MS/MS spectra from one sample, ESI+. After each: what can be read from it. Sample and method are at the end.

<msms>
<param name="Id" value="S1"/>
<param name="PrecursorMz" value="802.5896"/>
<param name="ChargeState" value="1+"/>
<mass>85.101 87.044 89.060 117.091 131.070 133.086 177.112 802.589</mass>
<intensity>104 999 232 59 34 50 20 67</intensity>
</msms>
Fragments with one fitting formula: 133.086 C6H13O3+, 117.091 C6H13O2+, 89.060 C4H9O2+, 87.044 C4H7O2+, 85.101 C6H13+. Possible markers: 89.060 (polyethylene glycol unit). No formula scored well. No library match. It comes off at 7.6 min.

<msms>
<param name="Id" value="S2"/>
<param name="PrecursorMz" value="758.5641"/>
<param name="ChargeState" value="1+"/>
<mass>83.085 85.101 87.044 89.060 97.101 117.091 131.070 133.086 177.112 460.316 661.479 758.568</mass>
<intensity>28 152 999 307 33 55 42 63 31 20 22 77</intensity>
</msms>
Likely formula C38H76O13 ([M+NH4]+, ion C38H80NO13+). A better scan would help confirm this. Estimated probability 0.71. It comes off at 7.6 min.
Structure candidates for C38H76O13 [M+NH4]+, most likely first: 0.46 CCCCCCCCCCCCCCCCOCCOCCOCCOCCOCCOCCOCCOCCOCCOCCOCC(=O)O; 0.54 none of these

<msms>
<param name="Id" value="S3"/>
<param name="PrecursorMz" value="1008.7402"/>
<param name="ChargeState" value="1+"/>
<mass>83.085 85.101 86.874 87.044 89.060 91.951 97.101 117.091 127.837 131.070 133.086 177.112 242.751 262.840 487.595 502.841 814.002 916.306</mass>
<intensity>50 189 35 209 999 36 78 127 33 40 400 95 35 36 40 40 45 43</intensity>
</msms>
Fragments: 133.086 C6H13O3+, 89.060 C4H9O2+, 87.044 C4H7O2+, 85.101 C6H13+. [M+NH4]+ of C50H102O18; a weak lead is CCCCCCCCCCCCCCCCOCCOCCOCCOCCOCCOCCOCCOCCOCCOCCOCCOCCOCCOCCOCCOCCOCCO or something close to it. Estimated probability 0.52. It comes off at 7.6 min.
Structure candidates for C50H102O18 [M+NH4]+, most likely first: 0.33 CCCCCCCCCCCCCCCCOCCOCCOCCOCCOCCOCCOCCOCCOCCOCCOCCOCCOCCOCCOCCOCCOCCO; 0.67 none of these

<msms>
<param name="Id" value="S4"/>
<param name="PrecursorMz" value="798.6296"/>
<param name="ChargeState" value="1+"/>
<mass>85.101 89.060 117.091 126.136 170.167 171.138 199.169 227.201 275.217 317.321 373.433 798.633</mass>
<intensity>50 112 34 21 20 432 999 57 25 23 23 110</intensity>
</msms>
Fragments with one fitting formula: 171.138 C10H19O2+, 89.060 C4H9O2+, 85.101 C6H13+. No formula scored well. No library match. It comes off at 8.7 min.

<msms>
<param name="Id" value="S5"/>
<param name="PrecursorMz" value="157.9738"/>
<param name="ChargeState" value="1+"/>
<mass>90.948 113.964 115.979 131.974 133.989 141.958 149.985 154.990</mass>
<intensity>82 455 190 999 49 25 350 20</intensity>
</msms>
Reads as inorganic or metal-containing ion. Estimated probability 0.80. It comes off at 9.8 min.

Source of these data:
Source given for the study: Homo sapiens
Acquired on: Q Exactive
Setting: house
Extract: ethanol
Material: surface swab
Dataset: Homechem LCMS data
Keywords: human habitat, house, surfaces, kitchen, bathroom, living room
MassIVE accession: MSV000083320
